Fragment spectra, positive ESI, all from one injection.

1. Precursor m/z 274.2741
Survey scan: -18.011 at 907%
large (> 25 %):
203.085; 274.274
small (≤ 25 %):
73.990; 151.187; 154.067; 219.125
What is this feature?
Best ion formula, uncertain: C16H36NO2+. Some main peaks are unassigned, so the spectrum may be mixed. RT = 1517 s CE 21.

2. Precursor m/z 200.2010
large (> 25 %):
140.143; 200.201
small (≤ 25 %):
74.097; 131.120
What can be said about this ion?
Likely formula C12H25NO ([M+H]+, ion C12H26NO+). RT = 1519 s CE 21.
Fragment ions: m/z 200.201 C12H26NO+ (precursor) | m/z 140.143 C9H18N+ (loss of C3H8O) | m/z 74.097 C4H12N+

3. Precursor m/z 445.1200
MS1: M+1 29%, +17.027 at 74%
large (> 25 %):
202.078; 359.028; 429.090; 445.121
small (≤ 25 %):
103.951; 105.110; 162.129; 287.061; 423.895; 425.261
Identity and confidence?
Likely siloxane background ion. This scan alone may not settle the call. RT = 1519 s CE 21.

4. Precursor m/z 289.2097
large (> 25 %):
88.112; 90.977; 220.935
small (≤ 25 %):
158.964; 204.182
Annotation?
Likely inorganic or metal-containing ion. The spectrum may be mixed. RT = 1520 s CE 21.

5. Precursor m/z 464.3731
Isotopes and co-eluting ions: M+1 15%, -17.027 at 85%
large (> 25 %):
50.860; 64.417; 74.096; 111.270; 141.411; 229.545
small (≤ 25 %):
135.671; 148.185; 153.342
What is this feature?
Best ion formula, uncertain: C28H50NO4+. This scan alone may not settle the call. Some main peaks are unassigned, so the spectrum may be mixed. RT = 1521 s CE 21.

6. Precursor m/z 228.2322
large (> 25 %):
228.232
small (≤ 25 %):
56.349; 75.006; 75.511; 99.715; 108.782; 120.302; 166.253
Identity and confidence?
Best ion formula, uncertain: C14H30NO+. This scan alone may not settle the call. RT = 1521 s CE 21.

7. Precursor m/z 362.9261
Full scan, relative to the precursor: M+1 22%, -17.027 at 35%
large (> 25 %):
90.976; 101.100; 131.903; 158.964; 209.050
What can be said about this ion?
Likely inorganic or metal-containing ion. RT = 1521 s CE 21.

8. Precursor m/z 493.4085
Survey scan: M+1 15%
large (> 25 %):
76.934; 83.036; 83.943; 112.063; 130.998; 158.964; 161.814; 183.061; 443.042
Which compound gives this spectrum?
Best ion formula, uncertain: C30H54NO4+. The selected precursor is its M+1 isotope peak. RT = 1523 s CE 21.

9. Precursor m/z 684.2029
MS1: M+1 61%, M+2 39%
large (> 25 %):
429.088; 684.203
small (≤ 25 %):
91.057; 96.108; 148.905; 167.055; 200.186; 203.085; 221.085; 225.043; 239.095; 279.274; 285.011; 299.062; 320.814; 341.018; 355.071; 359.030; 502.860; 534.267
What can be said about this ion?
Likely siloxane background ion. RT = 1523 s CE 21.

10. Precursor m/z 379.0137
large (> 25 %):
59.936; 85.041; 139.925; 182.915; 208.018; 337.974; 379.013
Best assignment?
Likely inorganic or metal-containing ion. RT = 1525 s CE 21.

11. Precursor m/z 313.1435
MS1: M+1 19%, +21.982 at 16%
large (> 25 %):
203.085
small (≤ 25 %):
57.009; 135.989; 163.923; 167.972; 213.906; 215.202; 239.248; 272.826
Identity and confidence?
Best ion formula, uncertain: C19H21O4+. Some main peaks are unassigned, so the spectrum may be mixed. RT = 1526 s CE 21.

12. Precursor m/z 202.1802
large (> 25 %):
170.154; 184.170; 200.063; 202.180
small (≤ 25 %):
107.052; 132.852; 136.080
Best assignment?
Likely formula C11H23NO2 ([M+H]+, ion C11H24NO2+). The spectrum may be mixed. RT = 1526 s CE 21.
Fragment ions: m/z 202.180 C11H24NO2+ (precursor) | m/z 184.170 C11H22NO+ (loss of H2O) | m/z 170.154 C10H20NO+ (loss of CH4O)

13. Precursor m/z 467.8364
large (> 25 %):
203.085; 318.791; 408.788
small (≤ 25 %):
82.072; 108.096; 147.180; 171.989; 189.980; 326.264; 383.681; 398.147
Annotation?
Likely inorganic or metal-containing ion. This scan alone may not settle the call. RT = 1527 s CE 21.

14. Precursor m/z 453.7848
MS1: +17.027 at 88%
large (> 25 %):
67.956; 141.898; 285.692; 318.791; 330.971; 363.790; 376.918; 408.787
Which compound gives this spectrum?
Likely inorganic or metal-containing ion. RT = 1527 s CE 21.

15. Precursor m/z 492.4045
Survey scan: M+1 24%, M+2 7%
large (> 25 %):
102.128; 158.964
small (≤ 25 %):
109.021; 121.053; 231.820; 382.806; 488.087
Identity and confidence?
Best ion formula, uncertain: C30H54NO4+. This scan alone may not settle the call. RT = 1527 s CE 21.

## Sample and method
Organism or sample type: Homo sapiens; human cytomegalovirus
MS platform: Thermo Orbitrap Exploris 240
Preparation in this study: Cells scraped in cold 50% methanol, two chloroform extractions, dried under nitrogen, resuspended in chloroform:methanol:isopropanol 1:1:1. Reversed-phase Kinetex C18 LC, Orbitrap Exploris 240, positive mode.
Material: cultured primary fibroblast cells
Treatment: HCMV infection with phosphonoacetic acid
Method: positive mode, reversed phase C18
Dose: 100 ug/mL
Strain: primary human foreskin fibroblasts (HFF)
Time: 72 hours post infection
Title: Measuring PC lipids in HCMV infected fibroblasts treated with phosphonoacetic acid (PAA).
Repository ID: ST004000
